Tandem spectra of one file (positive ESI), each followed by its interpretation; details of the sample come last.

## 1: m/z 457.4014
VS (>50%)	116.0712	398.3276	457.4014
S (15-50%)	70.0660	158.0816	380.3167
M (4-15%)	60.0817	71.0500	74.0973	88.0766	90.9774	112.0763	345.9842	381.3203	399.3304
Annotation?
Candidate ion formulas, none certain: C26H53N2O4+ (72% of fragment height). Top candidate: [M+H]+ of C26H52N2O4. If C26H53N2O4+: main product ions: 398.3276 C23H44NO4+, 380.3167 C23H42NO3+, 158.0816 C7H12NO3+, 116.0712 C5H10NO2+, 112.0763 C6H10NO+, 88.0766 C4H10NO+, 74.0973 C4H12N+, 71.0500 C4H7O+, 70.0660 C4H8N+, 60.0817 C3H10N+. Retention time: 1150 s.

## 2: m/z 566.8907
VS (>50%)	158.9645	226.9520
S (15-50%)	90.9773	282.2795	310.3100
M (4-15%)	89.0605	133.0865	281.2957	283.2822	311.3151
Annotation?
Probably not a sample metabolite as such: salt cluster ion, C8O8F12Na5+. Estimated probability 0.82. Retention time: 1152 s.

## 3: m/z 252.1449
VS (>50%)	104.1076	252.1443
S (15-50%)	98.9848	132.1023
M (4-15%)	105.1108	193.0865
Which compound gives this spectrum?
C10H22NO6+; most likely C10H22NO6 as [M]+. No structure assigned. A better scan would help confirm this. Estimated probability 0.74. Retention time: 1153 s.
Candidates for C10H22NO6 [M]+, with the chance of each: C[N+](C)(C)CCOC(=O)C(O)C(O)C(O)CO (in silico) (0.14); other (0.86)
Peak formulas, by exact mass: 252.1443 precursor; 132.1023 C6H14NO2+; 104.1076 C5H14NO+

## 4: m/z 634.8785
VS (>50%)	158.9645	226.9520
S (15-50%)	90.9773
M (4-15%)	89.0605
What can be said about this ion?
Likely inorganic or metal-containing ion. Estimated probability 0.80. Retention time: 1154 s.

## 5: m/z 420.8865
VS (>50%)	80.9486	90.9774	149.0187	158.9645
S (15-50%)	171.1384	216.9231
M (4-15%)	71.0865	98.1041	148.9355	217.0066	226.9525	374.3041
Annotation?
Probably not a sample metabolite as such: salt cluster ion, C5H5O10ClNa7+. Estimated probability 0.76. Retention time: 1155 s.

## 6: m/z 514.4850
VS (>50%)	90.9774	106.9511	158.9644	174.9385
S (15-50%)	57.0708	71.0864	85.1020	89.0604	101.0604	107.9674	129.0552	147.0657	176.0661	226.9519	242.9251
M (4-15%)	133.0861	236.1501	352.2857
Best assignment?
Low-mass fragments fit 129.0552 C6H9O3+, 101.0604 C5H9O2+, 89.0604 C4H9O2+, 85.1020 C6H13+, 71.0864 C5H11+, 57.0708 C4H9+. Commonly read as 89.0604 (polyethylene glycol unit), though other structures fit. Retention time: 1155 s.

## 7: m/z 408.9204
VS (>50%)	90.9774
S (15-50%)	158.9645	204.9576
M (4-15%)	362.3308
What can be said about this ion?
Likely inorganic or metal-containing ion. Estimated probability 0.80. Retention time: 1158 s.

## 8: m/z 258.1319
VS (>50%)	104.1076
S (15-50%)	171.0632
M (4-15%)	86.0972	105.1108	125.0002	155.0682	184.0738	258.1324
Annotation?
Candidate ion formulas, none certain: C10H21NNaO5+ (85% of fragment height). Low-mass fragments fit 104.1076 C5H14NO+. Commonly read as 104.1076 (choline), though other structures fit. Retention time: 1159 s.

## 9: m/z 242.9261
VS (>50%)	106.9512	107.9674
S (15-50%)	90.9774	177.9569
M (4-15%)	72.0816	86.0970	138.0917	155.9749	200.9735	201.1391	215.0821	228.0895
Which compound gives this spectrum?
Unknown. Retention time: 1160 s.

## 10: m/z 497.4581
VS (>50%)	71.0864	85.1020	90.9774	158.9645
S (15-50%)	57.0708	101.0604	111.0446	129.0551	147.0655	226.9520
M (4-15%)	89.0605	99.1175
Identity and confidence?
Low-mass fragments fit 129.0551 C6H9O3+, 111.0446 C6H7O2+, 101.0604 C5H9O2+, 99.1175 C7H15+, 85.1020 C6H13+, 71.0864 C5H11+, 57.0708 C4H9+. Retention time: 1162 s.

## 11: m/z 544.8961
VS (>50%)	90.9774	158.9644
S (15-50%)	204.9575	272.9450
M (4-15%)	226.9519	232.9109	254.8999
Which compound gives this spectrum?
Likely inorganic or metal-containing ion. Estimated probability 0.80. Retention time: 1163 s.

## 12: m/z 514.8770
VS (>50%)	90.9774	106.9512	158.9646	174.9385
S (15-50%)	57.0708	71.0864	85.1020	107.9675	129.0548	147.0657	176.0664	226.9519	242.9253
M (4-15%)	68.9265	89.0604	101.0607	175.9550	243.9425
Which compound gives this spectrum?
Likely inorganic or metal-containing ion. Estimated probability 0.80. Retention time: 1163 s.

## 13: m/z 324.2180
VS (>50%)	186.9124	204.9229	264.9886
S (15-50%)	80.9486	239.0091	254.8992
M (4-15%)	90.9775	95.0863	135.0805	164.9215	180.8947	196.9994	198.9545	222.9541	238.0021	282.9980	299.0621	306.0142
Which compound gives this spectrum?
Best ion formula, uncertain: C18H30NO4+. A better scan would help confirm this. Some main peaks are unassigned, so the spectrum may be mixed. Retention time: 1166 s.

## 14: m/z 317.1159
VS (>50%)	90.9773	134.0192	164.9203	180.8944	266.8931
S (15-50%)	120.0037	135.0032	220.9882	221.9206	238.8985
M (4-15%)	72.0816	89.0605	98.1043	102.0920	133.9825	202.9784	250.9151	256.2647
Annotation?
Low-mass fragments fit 89.0605 C4H9O2+, 72.0816 C4H10N+. Retention time: 1167 s.

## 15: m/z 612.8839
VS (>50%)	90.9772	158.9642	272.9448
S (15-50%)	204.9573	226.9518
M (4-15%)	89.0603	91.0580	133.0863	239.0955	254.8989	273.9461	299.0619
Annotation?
Likely inorganic or metal-containing ion. Estimated probability 0.80. Retention time: 1168 s.

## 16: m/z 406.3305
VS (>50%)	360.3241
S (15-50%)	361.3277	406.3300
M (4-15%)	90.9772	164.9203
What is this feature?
Best ion formula, uncertain: C23H45NNaO3+. A better scan would help confirm this. Estimated probability 0.76. Retention time: 1168 s.
Candidates for C23H45NO3 [M+Na]+, with the chance of each: Serinolamide A, CCCCCCCCCCCCCC=CCCC(=O)N(C)C(CO)COC (0.19); other (0.81)
Peak formulas, by exact mass: 406.3300 precursor; 360.3241 C22H43NNaO+

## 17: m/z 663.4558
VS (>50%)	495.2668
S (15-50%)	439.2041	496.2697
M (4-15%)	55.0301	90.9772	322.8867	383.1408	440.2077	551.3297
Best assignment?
Likely Tris(2,4-di-tert-butylphenyl)phosphate, CC(C)(C)c1ccc(OP(=O)(Oc2ccc(C(C)(C)C)cc2C(C)(C)C)Oc2ccc(C(C)(C)C)cc2C(C)(C)C)c(C(C)(C)C)c1 (C42H63O4P, [M+H]+). Likely class: Organic phosphoric acids and derivatives. Estimated probability 0.80. Retention time: 1169 s.
Candidates for C42H63O4P [M+H]+, with the chance of each: Tris(2,4-di-tert-butylphenyl)phosphate, CC(C)(C)c1ccc(OP(=O)(Oc2ccc(C(C)(C)C)cc2C(C)(C)C)Oc2ccc(C(C)(C)C)cc2C(C)(C)C)c(C(C)(C)C)c1 (0.80); other (0.20)
Peak formulas, by exact mass: 551.3297 C34H48O4P+; 495.2668 C30H40O4P+; 439.2041 C26H32O4P+

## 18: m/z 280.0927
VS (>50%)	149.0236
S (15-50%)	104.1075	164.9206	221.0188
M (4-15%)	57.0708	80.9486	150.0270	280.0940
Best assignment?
The ion is C8H20NNaO6P+. Retention time: 1169 s.

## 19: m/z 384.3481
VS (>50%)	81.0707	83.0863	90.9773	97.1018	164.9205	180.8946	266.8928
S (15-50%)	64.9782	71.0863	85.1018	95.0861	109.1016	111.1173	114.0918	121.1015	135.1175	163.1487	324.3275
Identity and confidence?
The ion is C23H46NO3+. A better scan would help confirm this. Estimated probability 0.97. Retention time: 1170 s.
Peak formulas, by exact mass: 324.3275 C21H42NO+; 163.1487 C12H19+; 135.1175 C10H15+; 121.1015 C9H13+; 114.0918 C6H12NO+; 111.1173 C8H15+; 109.1016 C8H13+; 97.1018 C7H13+; 95.0861 C7H11+; 85.1018 C6H13+; 83.0863 C6H11+; 81.0707 C6H9+; 71.0863 C5H11+

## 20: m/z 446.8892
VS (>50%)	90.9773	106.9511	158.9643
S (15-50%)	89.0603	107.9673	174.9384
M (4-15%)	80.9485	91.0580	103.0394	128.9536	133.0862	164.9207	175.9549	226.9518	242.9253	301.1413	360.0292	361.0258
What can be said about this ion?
Likely inorganic or metal-containing ion. Estimated probability 0.80. Retention time: 1170 s.

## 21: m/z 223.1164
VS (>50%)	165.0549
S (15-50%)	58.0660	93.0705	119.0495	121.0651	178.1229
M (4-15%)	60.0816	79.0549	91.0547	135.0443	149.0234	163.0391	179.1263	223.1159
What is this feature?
The ion is C12H16NO3+. What was isolated is the M+1 isotope of that ion. Estimated probability 0.94. Retention time: 1171 s.

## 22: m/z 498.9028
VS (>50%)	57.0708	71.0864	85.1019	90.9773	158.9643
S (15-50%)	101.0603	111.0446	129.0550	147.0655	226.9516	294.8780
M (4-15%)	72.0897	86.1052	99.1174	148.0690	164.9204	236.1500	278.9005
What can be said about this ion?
Probably not a sample metabolite as such: salt cluster ion, C7H3O10F6Na6+. A better scan would help confirm this. Estimated probability 0.93. Retention time: 1172 s.

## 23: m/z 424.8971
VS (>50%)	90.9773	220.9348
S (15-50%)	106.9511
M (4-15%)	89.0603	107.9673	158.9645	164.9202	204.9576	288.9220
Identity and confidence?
Likely inorganic or metal-containing ion. Estimated probability 0.80. Retention time: 1172 s.

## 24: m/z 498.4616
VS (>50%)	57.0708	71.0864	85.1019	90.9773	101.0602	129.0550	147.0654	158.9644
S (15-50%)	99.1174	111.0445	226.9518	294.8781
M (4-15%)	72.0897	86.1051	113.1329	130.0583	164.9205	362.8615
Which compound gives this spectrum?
Low-mass fragments fit 113.1329 C8H17+, 111.0445 C6H7O2+, 101.0602 C5H9O2+, 99.1174 C7H15+, 85.1019 C6H13+, 71.0864 C5H11+, 57.0708 C4H9+. Retention time: 1172 s.

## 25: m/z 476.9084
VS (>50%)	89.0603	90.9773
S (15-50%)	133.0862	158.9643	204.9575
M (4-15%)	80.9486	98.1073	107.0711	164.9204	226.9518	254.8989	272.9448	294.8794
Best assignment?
Likely inorganic or metal-containing ion. Estimated probability 0.80. Retention time: 1173 s.

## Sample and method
Organism or sample type: Mus musculus
MS platform: Q Exactive Plus
Run details: dose: 0; strain: Neuro-2a; material: cells; treatment: untreated control
Data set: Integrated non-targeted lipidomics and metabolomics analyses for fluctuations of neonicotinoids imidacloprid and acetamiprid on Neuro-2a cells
